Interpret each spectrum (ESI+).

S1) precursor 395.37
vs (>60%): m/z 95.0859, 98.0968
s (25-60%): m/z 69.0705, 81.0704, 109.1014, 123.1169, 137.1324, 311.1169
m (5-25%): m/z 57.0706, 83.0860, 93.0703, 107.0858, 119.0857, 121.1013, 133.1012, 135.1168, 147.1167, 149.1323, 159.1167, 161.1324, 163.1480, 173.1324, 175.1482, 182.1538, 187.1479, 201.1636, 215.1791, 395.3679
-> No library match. Formula: undetermined. Low-mass fragments fit 173.1324 C13H17+, 163.1480 C12H19+, 161.1324 C12H17+, 159.1167 C12H15+, 149.1323 C11H17+, 137.1324 C10H17+, 119.0857 C9H11+, 109.1014 C8H13+, 107.0858 C8H11+, 98.0968 C6H12N+, 95.0859 C7H11+, 93.0703 C7H9+, 83.0860 C6H11+, 81.0704 C6H9+, 69.0705 C5H9+, 57.0706 C4H9+. It comes off at 473 s.

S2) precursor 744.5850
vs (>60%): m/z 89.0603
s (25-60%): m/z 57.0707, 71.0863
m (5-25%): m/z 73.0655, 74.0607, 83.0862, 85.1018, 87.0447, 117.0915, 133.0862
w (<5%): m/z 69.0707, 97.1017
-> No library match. Formula: undetermined. Low-mass fragments fit 117.0915 C6H13O2+, 89.0603 C4H9O2+, 87.0447 C4H7O2+, 85.1018 C6H13+, 83.0862 C6H11+, 74.0607 C3H8NO+, 73.0655 C4H9O+, 71.0863 C5H11+, 57.0707 C4H9+. Often a marker: 89.0603 (polyethylene glycol unit); isomers are possible. It comes off at 486 s.

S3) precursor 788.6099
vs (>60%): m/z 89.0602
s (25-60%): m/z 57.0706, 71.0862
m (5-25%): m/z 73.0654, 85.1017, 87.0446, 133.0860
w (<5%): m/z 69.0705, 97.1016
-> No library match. Formula: undetermined. Low-mass fragments fit 89.0602 C4H9O2+, 87.0446 C4H7O2+, 85.1017 C6H13+, 73.0654 C4H9O+, 71.0862 C5H11+, 57.0706 C4H9+. Often a marker: 89.0602 (polyethylene glycol unit); isomers are possible. It comes off at 485 s.

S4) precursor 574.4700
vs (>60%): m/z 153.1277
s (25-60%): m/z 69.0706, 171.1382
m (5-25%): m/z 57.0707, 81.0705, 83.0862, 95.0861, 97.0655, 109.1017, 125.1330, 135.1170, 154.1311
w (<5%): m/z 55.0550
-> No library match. Formula: undetermined. Low-mass fragments fit 153.1277 C10H17O+, 125.1330 C9H17+, 109.1017 C8H13+, 97.0655 C6H9O+, 95.0861 C7H11+, 83.0862 C6H11+, 81.0705 C6H9+, 69.0706 C5H9+, 57.0707 C4H9+. It comes off at 494 s.

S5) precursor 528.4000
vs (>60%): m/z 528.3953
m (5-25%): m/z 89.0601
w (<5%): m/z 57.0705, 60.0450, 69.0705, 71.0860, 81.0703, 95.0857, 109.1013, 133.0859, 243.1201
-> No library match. Formula: undetermined. Low-mass fragments fit 109.1013 C8H13+, 95.0857 C7H11+, 89.0601 C4H9O2+, 81.0703 C6H9+, 71.0860 C5H11+, 69.0705 C5H9+, 60.0450 C2H6NO+, 57.0705 C4H9+. Often a marker: 89.0601 (polyethylene glycol unit); isomers are possible. It comes off at 509 s.

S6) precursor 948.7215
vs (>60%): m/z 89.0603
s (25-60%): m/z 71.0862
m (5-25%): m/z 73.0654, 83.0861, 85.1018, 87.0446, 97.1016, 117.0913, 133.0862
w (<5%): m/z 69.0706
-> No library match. Formula: undetermined. Low-mass fragments fit 117.0913 C6H13O2+, 97.1016 C7H13+, 89.0603 C4H9O2+, 87.0446 C4H7O2+, 85.1018 C6H13+, 83.0861 C6H11+, 73.0654 C4H9O+, 71.0862 C5H11+. Often a marker: 89.0603 (polyethylene glycol unit); isomers are possible. It comes off at 514 s.

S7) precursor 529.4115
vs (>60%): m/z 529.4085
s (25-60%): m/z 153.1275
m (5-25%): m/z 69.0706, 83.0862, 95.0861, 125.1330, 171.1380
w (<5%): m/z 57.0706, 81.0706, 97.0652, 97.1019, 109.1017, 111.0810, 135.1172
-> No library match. Formula: undetermined. Low-mass fragments fit 125.1330 C9H17+, 111.0810 C7H11O+, 109.1017 C8H13+, 97.1019 C7H13+, 97.0652 C6H9O+, 95.0861 C7H11+, 83.0862 C6H11+, 81.0706 C6H9+, 69.0706 C5H9+, 57.0706 C4H9+. It comes off at 494 s.

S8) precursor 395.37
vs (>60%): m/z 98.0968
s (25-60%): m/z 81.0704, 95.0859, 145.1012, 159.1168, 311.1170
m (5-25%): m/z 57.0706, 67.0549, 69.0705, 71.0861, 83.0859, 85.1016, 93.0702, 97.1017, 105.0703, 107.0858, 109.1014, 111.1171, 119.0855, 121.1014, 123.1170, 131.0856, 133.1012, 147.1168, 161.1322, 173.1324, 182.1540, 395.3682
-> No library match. Formula: undetermined. Low-mass fragments fit 173.1324 C13H17+, 161.1322 C12H17+, 159.1168 C12H15+, 145.1012 C11H13+, 131.0856 C10H11+, 119.0855 C9H11+, 111.1171 C8H15+, 109.1014 C8H13+, 107.0858 C8H11+, 105.0703 C8H9+, 98.0968 C6H12N+, 97.1017 C7H13+, 95.0859 C7H11+, 93.0702 C7H9+, 85.1016 C6H13+, 83.0859 C6H11+, 81.0704 C6H9+, 71.0861 C5H11+, 69.0705 C5H9+, 67.0549 C5H7+, 57.0706 C4H9+. It comes off at 476 s.

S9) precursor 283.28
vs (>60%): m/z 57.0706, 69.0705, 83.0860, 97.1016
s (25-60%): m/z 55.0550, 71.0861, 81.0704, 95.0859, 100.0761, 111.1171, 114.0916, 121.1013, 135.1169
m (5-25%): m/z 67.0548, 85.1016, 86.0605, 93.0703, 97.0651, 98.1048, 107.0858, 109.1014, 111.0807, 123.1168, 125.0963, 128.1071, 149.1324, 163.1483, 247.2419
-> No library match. Formula: undetermined. Low-mass fragments fit 83.0860 C6H11+, 81.0704 C6H9+, 71.0861 C5H11+, 69.0705 C5H9+, 67.0548 C5H7+, 57.0706 C4H9+, 55.0550 C4H7+. It comes off at 477 s.

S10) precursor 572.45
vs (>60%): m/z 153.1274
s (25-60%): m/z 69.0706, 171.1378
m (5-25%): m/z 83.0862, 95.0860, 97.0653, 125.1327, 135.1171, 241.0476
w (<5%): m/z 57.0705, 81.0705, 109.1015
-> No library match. Formula: undetermined. Low-mass fragments fit 125.1327 C9H17+, 97.0653 C6H9O+, 95.0860 C7H11+, 83.0862 C6H11+, 69.0706 C5H9+. It comes off at 495 s.

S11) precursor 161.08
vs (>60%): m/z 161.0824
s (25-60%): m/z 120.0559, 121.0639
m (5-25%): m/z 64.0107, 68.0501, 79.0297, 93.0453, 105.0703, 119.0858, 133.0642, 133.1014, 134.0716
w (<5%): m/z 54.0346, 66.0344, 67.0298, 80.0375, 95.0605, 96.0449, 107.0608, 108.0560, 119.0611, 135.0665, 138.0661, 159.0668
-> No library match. Formula: undetermined. Low-mass fragments fit 108.0560 C5H6N3+, 107.0608 C6H7N2+, 96.0449 C5H6NO+, 95.0605 C5H7N2+, 93.0453 C5H5N2+, 79.0297 C4H3N2+, 68.0501 C4H6N+, 67.0298 C3H3N2+. It comes off at 510 s.

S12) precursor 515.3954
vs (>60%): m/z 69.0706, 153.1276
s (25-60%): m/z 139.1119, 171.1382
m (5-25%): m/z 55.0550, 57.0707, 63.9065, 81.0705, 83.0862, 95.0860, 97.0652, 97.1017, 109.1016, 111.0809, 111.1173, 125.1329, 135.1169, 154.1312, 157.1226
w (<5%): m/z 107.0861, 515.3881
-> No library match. Formula: undetermined. Low-mass fragments fit 157.1226 C9H17O2+, 139.1119 C9H15O+, 125.1329 C9H17+, 111.1173 C8H15+, 111.0809 C7H11O+, 109.1016 C8H13+, 97.1017 C7H13+, 97.0652 C6H9O+, 95.0860 C7H11+, 83.0862 C6H11+, 81.0705 C6H9+, 69.0706 C5H9+, 57.0707 C4H9+, 55.0550 C4H7+. It comes off at 478 s.

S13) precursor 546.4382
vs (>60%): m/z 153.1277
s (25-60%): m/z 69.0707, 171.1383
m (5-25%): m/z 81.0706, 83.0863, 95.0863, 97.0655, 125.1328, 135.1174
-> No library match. Formula: undetermined. Low-mass fragments fit 171.1383 C10H19O2+, 153.1277 C10H17O+, 125.1328 C9H17+, 97.0655 C6H9O+, 95.0863 C7H11+, 83.0863 C6H11+, 81.0706 C6H9+, 69.0707 C5H9+. It comes off at 491 s.

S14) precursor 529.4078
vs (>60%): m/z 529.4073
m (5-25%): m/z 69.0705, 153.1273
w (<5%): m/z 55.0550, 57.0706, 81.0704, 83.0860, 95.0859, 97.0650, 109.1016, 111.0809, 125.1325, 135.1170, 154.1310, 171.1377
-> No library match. Formula: undetermined. Low-mass fragments fit 125.1325 C9H17+, 111.0809 C7H11O+, 109.1016 C8H13+, 97.0650 C6H9O+, 95.0859 C7H11+, 83.0860 C6H11+, 81.0704 C6H9+, 69.0705 C5H9+, 57.0706 C4H9+. It comes off at 490 s.

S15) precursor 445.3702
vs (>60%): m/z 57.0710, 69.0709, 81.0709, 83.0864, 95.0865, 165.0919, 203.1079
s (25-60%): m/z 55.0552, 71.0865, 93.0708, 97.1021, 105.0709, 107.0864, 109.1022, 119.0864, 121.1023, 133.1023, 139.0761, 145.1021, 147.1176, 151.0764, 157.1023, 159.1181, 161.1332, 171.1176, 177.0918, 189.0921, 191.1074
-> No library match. Formula: undetermined. Low-mass fragments fit 171.1176 C13H15+, 165.0919 C10H13O2+, 161.1332 C12H17+, 151.0764 C9H11O2+, 145.1021 C11H13+, 139.0761 C8H11O2+, 119.0864 C9H11+, 109.1022 C8H13+, 107.0864 C8H11+, 105.0709 C8H9+, 97.1021 C7H13+, 95.0865 C7H11+, 93.0708 C7H9+, 83.0864 C6H11+. It comes off at 506 s.

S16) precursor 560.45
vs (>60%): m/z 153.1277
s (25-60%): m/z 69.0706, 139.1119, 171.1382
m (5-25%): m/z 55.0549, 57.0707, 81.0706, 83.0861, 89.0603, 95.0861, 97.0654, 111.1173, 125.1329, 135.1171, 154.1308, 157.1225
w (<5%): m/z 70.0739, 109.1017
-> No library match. Formula: undetermined. Low-mass fragments fit 153.1277 C10H17O+, 139.1119 C9H15O+, 125.1329 C9H17+, 111.1173 C8H15+, 97.0654 C6H9O+, 95.0861 C7H11+, 89.0603 C4H9O2+, 83.0861 C6H11+, 81.0706 C6H9+, 69.0706 C5H9+, 57.0707 C4H9+, 55.0549 C4H7+. It comes off at 478 s.

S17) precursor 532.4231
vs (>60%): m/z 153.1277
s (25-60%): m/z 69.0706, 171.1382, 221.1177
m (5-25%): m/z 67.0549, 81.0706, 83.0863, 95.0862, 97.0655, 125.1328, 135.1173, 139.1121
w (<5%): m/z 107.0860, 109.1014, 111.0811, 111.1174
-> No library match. Formula: undetermined. Low-mass fragments fit 153.1277 C10H17O+, 139.1121 C9H15O+, 125.1328 C9H17+, 97.0655 C6H9O+, 95.0862 C7H11+, 83.0863 C6H11+, 81.0706 C6H9+, 69.0706 C5H9+, 67.0549 C5H7+. It comes off at 475 s.

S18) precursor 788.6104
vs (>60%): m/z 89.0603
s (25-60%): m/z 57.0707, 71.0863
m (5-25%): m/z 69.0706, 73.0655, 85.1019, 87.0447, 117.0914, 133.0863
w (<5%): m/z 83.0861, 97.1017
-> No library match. Formula: undetermined. Low-mass fragments fit 117.0914 C6H13O2+, 89.0603 C4H9O2+, 87.0447 C4H7O2+, 85.1019 C6H13+, 73.0655 C4H9O+, 71.0863 C5H11+, 69.0706 C5H9+, 57.0707 C4H9+. Often a marker: 89.0603 (polyethylene glycol unit); isomers are possible. It comes off at 489 s.

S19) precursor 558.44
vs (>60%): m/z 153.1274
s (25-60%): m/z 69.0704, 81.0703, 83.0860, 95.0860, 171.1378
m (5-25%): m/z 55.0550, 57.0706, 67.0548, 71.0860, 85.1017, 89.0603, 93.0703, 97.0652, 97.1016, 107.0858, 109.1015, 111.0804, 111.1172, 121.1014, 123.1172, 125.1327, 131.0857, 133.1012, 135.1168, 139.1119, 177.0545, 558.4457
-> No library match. Formula: undetermined. Low-mass fragments fit 139.1119 C9H15O+, 131.0857 C10H11+, 125.1327 C9H17+, 111.1172 C8H15+, 109.1015 C8H13+, 107.0858 C8H11+, 97.1016 C7H13+, 97.0652 C6H9O+, 95.0860 C7H11+, 93.0703 C7H9+, 89.0603 C4H9O2+, 85.1017 C6H13+, 83.0860 C6H11+, 81.0703 C6H9+, 71.0860 C5H11+, 69.0704 C5H9+, 67.0548 C5H7+, 57.0706 C4H9+, 55.0550 C4H7+. It comes off at 476 s.

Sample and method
Source: Euphorbiaceae
Acquired on: Q-Exactive Plus
Preparation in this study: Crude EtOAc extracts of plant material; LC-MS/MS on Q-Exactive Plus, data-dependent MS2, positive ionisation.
Method: Q-Exactive Plus, ddMS2, positive mode
Material: plant crude extract
Setting: New Caledonia
Extract: ethyl acetate
Title: New Caledonian Euphorbiaceae part2
MassIVE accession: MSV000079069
